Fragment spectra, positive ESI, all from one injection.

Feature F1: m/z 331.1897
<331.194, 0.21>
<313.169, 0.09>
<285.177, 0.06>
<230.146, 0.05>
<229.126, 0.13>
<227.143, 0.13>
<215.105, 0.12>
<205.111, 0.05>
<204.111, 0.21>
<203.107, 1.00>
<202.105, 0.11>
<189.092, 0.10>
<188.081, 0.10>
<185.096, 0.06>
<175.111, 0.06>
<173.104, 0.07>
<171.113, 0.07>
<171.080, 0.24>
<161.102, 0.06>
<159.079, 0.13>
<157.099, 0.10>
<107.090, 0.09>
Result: C20H27O4+; most likely C20H26O4 as [M+H]+. No structure assigned. Eluted at 274 s.
Annotated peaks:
331.194 = C20H27O4+ (precursor)
227.143 = C16H19O+ loss of C4H8O3
203.107 = C13H15O2+ loss of C7H12O2
189.092 = C12H13O2+ loss of C8H14O2
185.096 = C13H13O+ loss of C7H14O3
175.111 = C12H15O+ loss of C8H12O3
171.080 = C12H11O+ loss of C8H16O3

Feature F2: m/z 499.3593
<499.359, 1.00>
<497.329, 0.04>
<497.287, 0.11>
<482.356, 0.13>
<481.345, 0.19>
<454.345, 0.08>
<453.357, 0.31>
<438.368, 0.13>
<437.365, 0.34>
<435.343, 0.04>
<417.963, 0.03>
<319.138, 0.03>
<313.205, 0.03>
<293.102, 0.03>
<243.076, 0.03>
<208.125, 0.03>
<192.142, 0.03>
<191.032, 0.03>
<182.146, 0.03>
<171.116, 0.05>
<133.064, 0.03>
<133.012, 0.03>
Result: Tentative composition C26H52NaO7+. A better scan would help confirm this. Eluted at 317 s.

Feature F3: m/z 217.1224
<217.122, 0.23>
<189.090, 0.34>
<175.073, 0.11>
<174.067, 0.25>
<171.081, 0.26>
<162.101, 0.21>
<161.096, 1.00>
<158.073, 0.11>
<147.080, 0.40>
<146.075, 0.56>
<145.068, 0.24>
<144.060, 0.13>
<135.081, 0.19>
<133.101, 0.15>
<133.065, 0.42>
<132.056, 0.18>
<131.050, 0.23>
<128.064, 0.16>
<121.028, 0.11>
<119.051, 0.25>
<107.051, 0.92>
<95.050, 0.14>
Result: Ion formula C14H17O2+; adduct and structure open. A better scan would help confirm this. Eluted at 317 s.

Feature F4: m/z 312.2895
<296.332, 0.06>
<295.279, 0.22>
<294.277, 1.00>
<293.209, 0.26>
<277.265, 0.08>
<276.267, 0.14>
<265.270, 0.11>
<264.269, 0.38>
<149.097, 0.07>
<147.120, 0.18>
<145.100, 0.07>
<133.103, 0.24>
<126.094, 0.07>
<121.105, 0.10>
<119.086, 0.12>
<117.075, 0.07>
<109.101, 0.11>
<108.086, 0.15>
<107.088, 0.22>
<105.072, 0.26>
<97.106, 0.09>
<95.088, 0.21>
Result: Ion formula C19H38NO2+; adduct and structure open. Some main peaks are unassigned, so the spectrum may be mixed. Eluted at 338 s.

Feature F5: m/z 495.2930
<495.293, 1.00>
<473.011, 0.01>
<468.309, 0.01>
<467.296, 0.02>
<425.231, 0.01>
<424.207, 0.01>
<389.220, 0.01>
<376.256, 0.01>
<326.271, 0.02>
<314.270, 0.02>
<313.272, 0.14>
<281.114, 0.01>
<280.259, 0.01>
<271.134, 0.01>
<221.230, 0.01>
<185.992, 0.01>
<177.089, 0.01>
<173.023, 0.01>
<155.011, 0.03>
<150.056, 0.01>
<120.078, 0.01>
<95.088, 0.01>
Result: Tentative composition C26H40N4NaO4+. Another ion of the same compound would help confirm this. Eluted at 351 s.
Annotated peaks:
495.293 = C26H40N4NaO4+ (precursor)
376.256 = C19H35N3NaO3+ loss of C7H5NO
326.271 = C19H36NO3+ loss of C7H4N3NaO
314.270 = C18H36NO3+ loss of C8H4N3NaO
271.134 = C17H19O3+
177.089 = C9H14NaO2+

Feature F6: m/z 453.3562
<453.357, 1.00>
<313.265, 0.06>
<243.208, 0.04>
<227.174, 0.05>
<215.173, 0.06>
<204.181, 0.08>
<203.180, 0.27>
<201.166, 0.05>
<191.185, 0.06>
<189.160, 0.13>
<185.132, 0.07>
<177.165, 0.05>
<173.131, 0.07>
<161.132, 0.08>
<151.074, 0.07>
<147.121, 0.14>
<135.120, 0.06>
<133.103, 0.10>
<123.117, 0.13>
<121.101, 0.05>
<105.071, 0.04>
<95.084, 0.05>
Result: Tentative composition C27H49O5+. Eluted at 354 s.

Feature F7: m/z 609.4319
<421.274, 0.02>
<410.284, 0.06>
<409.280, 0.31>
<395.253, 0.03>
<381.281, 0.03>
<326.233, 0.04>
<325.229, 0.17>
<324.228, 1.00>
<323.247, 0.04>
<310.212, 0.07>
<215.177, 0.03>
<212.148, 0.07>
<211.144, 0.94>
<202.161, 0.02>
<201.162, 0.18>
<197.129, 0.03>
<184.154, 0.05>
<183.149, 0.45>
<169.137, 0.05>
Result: C31H57N6O6+; most likely C31H56N6O6 as [M+H]+. No structure assigned. Eluted at 355 s.
Annotated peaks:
409.280 = C21H37N4O4+
324.228 = C17H30N3O3+
211.144 = C11H19N2O2+
183.149 = C10H19N2O+
Ranked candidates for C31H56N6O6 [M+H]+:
CCC(C)C(NC(=O)C1CCCN1)C(=O)NC(CC(C)C)C(=O)NC(C)(C)C(=O)N1CCCC1C(=O)NC(CO)C(C)C, p=0.13
none of these, p=0.87

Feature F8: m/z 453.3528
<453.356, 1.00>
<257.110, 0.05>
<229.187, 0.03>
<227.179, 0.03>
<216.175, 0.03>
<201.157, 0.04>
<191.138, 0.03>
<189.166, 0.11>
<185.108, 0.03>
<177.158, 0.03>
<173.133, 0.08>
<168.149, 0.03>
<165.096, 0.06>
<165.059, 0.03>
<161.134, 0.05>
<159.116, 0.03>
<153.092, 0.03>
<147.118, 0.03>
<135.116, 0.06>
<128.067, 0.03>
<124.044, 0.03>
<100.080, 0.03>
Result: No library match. Formula: undetermined. Fragments with one fitting formula: 173.133 C13H17+, 168.149 C9H18N3+. Eluted at 356 s.

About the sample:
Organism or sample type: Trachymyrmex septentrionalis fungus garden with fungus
MS platform: maXis
Study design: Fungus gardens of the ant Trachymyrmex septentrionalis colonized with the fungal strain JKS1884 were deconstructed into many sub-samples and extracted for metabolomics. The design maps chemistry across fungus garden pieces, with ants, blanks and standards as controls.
Sample metadata: method: C18 reverse phase, ESI positive, maXis Q-TOF; strain: JKS1884; extract: dichloromethane-methanol 2:1; material: fungus garden
Data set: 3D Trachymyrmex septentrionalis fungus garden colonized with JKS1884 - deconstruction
